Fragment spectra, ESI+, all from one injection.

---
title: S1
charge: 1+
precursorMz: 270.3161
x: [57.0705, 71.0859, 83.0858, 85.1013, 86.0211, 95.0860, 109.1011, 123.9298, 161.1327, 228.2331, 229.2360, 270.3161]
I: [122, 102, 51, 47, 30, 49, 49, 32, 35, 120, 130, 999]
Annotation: Ion formula probably C18H40N+. The call may need more than this one scan. RT = 6.9 min

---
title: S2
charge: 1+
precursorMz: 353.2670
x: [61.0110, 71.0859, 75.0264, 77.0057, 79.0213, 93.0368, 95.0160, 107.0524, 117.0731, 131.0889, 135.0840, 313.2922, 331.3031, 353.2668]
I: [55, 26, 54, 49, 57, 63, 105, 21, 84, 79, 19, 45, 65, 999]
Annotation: By mass alone: 71.0859 C5H11+. Formula: undetermined. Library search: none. RT = 6.9 min

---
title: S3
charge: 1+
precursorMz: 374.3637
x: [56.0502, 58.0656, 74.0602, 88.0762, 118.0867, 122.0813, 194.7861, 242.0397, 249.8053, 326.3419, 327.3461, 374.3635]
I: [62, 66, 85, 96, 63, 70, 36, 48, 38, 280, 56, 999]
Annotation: Fragment formulas: 326.3419 C21H44NO+, 88.0762 C4H10NO+, 74.0602 C3H8NO+. [M+H]+ of C22H47NO3; a weak lead is N,N-bis(2-hydroxyethyl)octadecan-1-amine oxide, CCCCCCCCCCCCCCCCCC[N+]([O-])(CCO)CCO or something close to it. Class: Organonitrogen compounds. RT = 7.0 min.
Ranked candidates for C22H47NO3 [M+H]+: N,N-bis(2-hydroxyethyl)octadecan-1-amine oxide, CCCCCCCCCCCCCCCCCC[N+]([O-])(CCO)CCO, p=57%; something else, p=43%

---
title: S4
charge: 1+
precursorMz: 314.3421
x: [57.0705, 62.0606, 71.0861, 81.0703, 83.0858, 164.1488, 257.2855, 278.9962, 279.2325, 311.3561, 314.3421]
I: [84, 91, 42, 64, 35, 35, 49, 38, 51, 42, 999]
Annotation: Ion formula probably C20H44NO+. RT = 7.0 min

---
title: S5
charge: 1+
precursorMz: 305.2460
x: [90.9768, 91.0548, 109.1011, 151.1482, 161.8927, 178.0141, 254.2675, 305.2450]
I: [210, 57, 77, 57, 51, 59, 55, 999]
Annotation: By mass alone: 151.1482 C11H19+, 109.1011 C8H13+, 91.0548 C7H7+. Often a marker: 91.0548 (benzyl or tropylium); isomers are possible. Formula: undetermined. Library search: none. RT = 7.1 min

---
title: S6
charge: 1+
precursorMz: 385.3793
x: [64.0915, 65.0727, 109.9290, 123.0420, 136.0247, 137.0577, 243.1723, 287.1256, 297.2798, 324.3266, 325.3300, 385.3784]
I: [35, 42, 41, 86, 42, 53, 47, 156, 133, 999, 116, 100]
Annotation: Tentative formulas, best first: C23H49N2O2+ (37% of fragment height). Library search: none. RT = 7.1 min

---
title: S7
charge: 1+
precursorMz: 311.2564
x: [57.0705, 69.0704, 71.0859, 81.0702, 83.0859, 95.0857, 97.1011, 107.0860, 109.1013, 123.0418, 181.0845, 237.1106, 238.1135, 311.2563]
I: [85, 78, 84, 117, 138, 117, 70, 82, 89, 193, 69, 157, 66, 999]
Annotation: By mass alone: 109.1013 C8H13+, 95.0857 C7H11+, 83.0859 C6H11+, 81.0702 C6H9+, 71.0859 C5H11+. Formula: undetermined. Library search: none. RT = 7.1 min

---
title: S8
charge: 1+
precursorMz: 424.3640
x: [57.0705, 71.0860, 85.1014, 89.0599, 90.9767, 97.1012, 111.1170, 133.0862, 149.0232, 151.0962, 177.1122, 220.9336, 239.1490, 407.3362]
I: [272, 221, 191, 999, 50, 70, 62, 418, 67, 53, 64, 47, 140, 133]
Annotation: Losses from the precursor: NH3 to 407.3362. [M+NH4]+ of C22H46O6; a weak lead is Laureth-5, CCCCCCCCCCCCOCCOCCOCCOCCOCCO or something close to it. Class: Organooxygen compounds. RT = 7.1 min.
Ranked candidates for C22H46O6 [M+NH4]+: Laureth-5, CCCCCCCCCCCCOCCOCCOCCOCCOCCO, p=68%; CCCCCC(C)CCCCCOCCOCCOCCOCCOCCO, p=7%; CCCCCCCCC(C)CCOCCOCCOCCOCCOCCO, p=6%; CCCCCCC(C)CCCCOCCOCCOCCOCCOCCO, p=3%; something else, p=16%

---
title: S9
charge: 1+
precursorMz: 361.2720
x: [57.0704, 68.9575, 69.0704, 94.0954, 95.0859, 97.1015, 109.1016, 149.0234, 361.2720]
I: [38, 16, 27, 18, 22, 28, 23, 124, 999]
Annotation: By mass alone: 109.1016 C8H13+, 97.1015 C7H13+, 95.0859 C7H11+, 69.0704 C5H9+, 57.0704 C4H9+. Tentative formulas, best first: C21H38NaO3+ (82% of fragment height). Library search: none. RT = 7.2 min

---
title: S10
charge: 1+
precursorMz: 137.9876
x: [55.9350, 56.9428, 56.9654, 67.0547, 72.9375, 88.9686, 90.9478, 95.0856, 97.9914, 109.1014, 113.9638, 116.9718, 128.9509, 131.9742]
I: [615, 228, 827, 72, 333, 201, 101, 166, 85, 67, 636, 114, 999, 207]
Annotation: Reads as inorganic or metal-containing ion. RT = 7.2 min

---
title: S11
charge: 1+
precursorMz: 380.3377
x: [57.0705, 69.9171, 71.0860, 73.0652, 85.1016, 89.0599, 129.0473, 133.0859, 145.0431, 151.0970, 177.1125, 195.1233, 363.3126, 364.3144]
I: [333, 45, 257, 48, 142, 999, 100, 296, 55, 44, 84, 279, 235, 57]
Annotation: Main product ions: 195.1233 C8H19O5+, 57.0705 C4H9+. Likely 3,6,9,12-Tetraoxatetracosan-1-ol, CCCCCCCCCCCCOCCOCCOCCOCCO or a close isomer (C20H42O5, [M+NH4]+). Class: Organooxygen compounds. RT = 7.2 min.
Ranked candidates for C20H42O5 [M+NH4]+: 3,6,9,12-Tetraoxatetracosan-1-ol, CCCCCCCCCCCCOCCOCCOCCOCCO, p=79%; 2-[2-[2-[2-(5-methylundecoxy)ethoxy]ethoxy]ethoxy]ethanol, CCCCCCC(C)CCCCOCCOCCOCCOCCO, p=5%; something else, p=16%

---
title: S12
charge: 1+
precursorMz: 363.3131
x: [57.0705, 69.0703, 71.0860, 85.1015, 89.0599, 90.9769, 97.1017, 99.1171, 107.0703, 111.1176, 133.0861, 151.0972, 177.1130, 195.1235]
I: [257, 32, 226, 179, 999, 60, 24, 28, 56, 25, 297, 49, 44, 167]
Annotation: By mass alone: 133.0861 C6H13O3+, 107.0703 C4H11O3+, 89.0599 C4H9O2+, 85.1015 C6H13+, 71.0860 C5H11+. Often a marker: 133.0861 (polyethylene glycol unit), 89.0599 (polyethylene glycol unit); isomers are possible. Formula: undetermined. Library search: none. RT = 7.2 min

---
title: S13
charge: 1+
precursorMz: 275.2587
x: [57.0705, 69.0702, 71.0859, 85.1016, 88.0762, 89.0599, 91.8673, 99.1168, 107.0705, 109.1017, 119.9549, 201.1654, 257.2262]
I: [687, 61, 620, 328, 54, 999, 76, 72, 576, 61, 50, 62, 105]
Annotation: Main product ions: 109.1017 C8H13+, 107.0705 C4H11O3+, 99.1168 C7H15+, 85.1016 C6H13+, 71.0859 C5H11+, 57.0705 C4H9+. Likely 2-(2-dodecoxyethoxy)ethanol, CCCCCCCCCCCCOCCOCCO or a close isomer (C16H34O3, [M+H]+). Class: Organooxygen compounds. RT = 7.2 min.
Ranked candidates for C16H34O3 [M+H]+: 2-(2-dodecoxyethoxy)ethanol, CCCCCCCCCCCCOCCOCCO, p=76%; something else, p=24%

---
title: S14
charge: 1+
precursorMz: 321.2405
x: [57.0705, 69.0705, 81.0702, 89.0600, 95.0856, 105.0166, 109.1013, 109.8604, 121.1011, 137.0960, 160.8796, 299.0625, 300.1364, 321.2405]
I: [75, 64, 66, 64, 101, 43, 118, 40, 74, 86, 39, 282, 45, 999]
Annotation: Ion formula probably C18H34NaO3+. The call may need more than this one scan. RT = 7.2 min.
Ranked candidates for C18H34O3 [M+Na]+: FA 18:1+1O, CCCCCCCCC1OC1CCCCCCCC(=O)O, p=27%; something else, p=73%

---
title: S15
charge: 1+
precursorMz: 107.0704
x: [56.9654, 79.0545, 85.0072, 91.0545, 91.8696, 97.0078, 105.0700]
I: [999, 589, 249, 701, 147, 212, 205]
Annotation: Ion formula probably C4H11O3+. Possibly formed in the source. Much of the strong signal is not assigned to this ion. RT = 7.2 min

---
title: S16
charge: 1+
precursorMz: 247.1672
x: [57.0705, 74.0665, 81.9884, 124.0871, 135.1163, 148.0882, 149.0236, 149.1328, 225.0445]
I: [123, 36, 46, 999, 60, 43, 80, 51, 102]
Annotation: Ion formula probably C12H19N6+. This ion alone may not settle the call. RT = 7.3 min

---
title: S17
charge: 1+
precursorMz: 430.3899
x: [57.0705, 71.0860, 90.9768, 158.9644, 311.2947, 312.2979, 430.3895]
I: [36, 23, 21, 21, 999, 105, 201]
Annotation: [M]+ of C25H52NO4; a weak lead is bis(2-hydroxyethyl)-methyl-(2-octadecanoyloxyethyl)azanium, CCCCCCCCCCCCCCCCCC(=O)OCC[N+](C)(CCO)CCO or something close to it. RT = 7.3 min.
Ranked candidates: bis(2-hydroxyethyl)-methyl-(2-octadecanoyloxyethyl)azanium, CCCCCCCCCCCCCCCCCC(=O)OCC[N+](C)(CCO)CCO as [M]+, p=61%; 2-(2-prop-2-enoxyethoxy)ethyl octadecanoate, C=CCOCCOCCOC(=O)CCCCCCCCCCCCCCCCC as [M+NH4]+, p=4%; 2-[2-[2-(methylamino)ethoxy]ethoxy]ethyl octadecanoate, CCCCCCCCCCCCCCCCCC(=O)OCCOCCOCCNC as [M+H]+, p=3%; something else, p=32%

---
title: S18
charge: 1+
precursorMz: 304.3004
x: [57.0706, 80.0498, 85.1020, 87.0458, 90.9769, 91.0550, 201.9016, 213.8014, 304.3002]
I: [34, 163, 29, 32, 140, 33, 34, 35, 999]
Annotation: Likely Cetylpyridinium, CCCCCCCCCCCCCCCC[n+]1ccccc1 or a close isomer (C21H38N, [M]+). Class: Pyridines and derivatives. RT = 7.3 min.
Ranked candidates for C21H38N [M]+: Cetylpyridinium, CCCCCCCCCCCCCCCC[n+]1ccccc1, p=89%; something else, p=11%

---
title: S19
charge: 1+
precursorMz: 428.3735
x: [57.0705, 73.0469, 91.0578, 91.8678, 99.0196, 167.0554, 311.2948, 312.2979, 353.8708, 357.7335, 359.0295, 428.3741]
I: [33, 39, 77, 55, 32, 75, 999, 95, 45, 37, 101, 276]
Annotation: Tentative formulas, best first: C25H50NO4+ (30% of fragment height). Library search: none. RT = 7.4 min

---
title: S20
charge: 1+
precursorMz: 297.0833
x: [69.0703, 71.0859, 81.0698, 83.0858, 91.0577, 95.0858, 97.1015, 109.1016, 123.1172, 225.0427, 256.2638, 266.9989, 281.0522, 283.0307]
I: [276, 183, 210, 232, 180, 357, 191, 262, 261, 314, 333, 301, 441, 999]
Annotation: Reads as metal adduct ion. RT = 7.4 min

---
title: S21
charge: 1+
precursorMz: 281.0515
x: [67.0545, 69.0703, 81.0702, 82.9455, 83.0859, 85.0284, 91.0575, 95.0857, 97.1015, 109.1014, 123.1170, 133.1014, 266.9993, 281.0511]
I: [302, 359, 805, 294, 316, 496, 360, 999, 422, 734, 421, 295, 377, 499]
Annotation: By mass alone: 85.0284 C4H5O2+, 69.0703 C5H9+, 67.0545 C5H7+. Formula: undetermined. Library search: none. RT = 7.5 min

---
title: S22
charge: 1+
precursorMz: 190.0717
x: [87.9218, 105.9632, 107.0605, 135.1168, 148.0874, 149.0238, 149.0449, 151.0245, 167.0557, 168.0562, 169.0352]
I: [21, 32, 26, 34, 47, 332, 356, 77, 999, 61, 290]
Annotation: Reads as siloxane background ion. RT = 7.5 min

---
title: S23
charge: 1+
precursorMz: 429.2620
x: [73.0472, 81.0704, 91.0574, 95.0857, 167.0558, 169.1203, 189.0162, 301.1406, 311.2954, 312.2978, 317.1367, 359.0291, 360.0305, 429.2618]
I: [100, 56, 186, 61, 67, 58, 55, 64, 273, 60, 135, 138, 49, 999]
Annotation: By mass alone: 95.0857 C7H11+, 81.0704 C6H9+. Formula: undetermined. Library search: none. RT = 7.5 min

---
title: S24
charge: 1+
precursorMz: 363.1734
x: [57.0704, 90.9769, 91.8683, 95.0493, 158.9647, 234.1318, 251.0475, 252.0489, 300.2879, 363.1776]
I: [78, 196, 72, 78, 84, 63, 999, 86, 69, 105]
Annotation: [M+H]+ of C20H27O4P, probably 2-Ethylhexyl diphenyl phosphate, CCCCC(CC)COP(=O)(Oc1ccccc1)Oc1ccccc1. Class: Organic phosphoric acids and derivatives. RT = 7.5 min.
Ranked candidates for C20H27O4P [M+H]+: 2-Ethylhexyl diphenyl phosphate, CCCCC(CC)COP(=O)(Oc1ccccc1)Oc1ccccc1, p=74%; octyl diphenyl phosphate, CCCCCCCCOP(=O)(Oc1ccccc1)Oc1ccccc1, p=6%; something else, p=20%

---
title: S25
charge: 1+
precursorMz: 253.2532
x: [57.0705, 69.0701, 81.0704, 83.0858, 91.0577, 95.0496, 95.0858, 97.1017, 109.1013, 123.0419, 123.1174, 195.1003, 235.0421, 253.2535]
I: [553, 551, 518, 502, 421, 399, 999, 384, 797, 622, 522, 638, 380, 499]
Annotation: Ion formula probably C17H33O+. RT = 7.5 min

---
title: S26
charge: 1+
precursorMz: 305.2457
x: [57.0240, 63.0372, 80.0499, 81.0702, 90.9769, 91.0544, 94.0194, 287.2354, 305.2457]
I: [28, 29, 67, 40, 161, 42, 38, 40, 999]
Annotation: Losses from the precursor: H2O to 287.2354. By mass alone: 91.0544 C7H7+, 81.0702 C6H9+, 80.0499 C5H6N+. Often a marker: 91.0544 (benzyl or tropylium); isomers are possible. Formula: undetermined. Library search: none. RT = 7.6 min

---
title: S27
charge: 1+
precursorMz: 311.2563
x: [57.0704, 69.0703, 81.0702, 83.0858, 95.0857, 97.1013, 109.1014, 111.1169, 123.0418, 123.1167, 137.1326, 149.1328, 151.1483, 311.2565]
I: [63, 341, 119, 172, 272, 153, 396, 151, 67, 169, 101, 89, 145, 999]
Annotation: By mass alone: 123.1167 C9H15+, 109.1014 C8H13+, 95.0857 C7H11+, 83.0858 C6H11+, 69.0703 C5H9+. Formula: undetermined. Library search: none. RT = 7.6 min

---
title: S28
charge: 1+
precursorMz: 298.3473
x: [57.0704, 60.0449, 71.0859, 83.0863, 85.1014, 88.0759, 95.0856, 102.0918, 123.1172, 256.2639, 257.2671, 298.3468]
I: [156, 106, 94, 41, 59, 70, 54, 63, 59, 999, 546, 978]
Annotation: Ion formula probably C20H44N+. Much of the strong signal is not assigned to this ion. RT = 7.7 min

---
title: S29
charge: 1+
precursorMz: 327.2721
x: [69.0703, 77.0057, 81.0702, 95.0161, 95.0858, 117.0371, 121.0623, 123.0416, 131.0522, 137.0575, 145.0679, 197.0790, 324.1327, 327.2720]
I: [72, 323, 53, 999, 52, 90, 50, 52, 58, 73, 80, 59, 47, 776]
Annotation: By mass alone: 95.0858 C7H11+, 81.0702 C6H9+, 69.0703 C5H9+. Formula: undetermined. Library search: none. RT = 7.7 min

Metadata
Instrument: Q Exactive
This injection: method: C18 RP, positive, Q Exactive; run type: blank
Study: Pseudomonas psychrophila strain JB418 W and M
Keywords: bacteria, cheese culture
